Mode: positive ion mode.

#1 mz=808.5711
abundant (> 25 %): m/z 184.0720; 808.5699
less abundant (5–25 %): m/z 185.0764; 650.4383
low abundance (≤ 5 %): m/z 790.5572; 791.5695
Ion C42H83NO11P+, likely [M+H]+ of C42H82NO11P; structure open. Class: Glycerophospholipids. Retention time: 9.1 min.
Candidates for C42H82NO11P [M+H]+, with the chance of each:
CCCCCCCCCCCCCCCC(=O)OCC(COP(=O)([O-])OCC[N+](C)(C)C)OC(=O)CCCCCCCC1OOC(CCCCCCCC)O1 (44%)
not listed (56%)

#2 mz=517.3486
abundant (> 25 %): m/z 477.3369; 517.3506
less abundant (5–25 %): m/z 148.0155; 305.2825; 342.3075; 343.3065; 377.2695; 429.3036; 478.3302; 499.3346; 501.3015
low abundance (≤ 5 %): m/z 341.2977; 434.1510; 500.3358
Neutral losses: H2O to 499.3346. Retention time: 9.1 min.

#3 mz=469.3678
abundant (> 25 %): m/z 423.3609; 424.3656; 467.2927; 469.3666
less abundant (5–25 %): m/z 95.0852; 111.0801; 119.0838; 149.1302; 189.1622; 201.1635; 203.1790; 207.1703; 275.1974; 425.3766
Assigned ions: 423.3609 C30H47O+, 275.1974 C18H27O2+, 203.1790 C15H23+, 201.1635 C15H21+, 111.0801 C7H11O+, 95.0852 C7H11+. Tentative composition C31H49O3+. Retention time: 9.9 min.

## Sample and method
Species: Mus musculus
Instrument: maXis
Treatment: normal chow diet
Method: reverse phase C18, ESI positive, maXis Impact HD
Extract: ethanol-water (9:1)
Time: 6 months
Material: feces
Strain: C57Bl/6
Antibiotics: none
Genotype: wild type
Study: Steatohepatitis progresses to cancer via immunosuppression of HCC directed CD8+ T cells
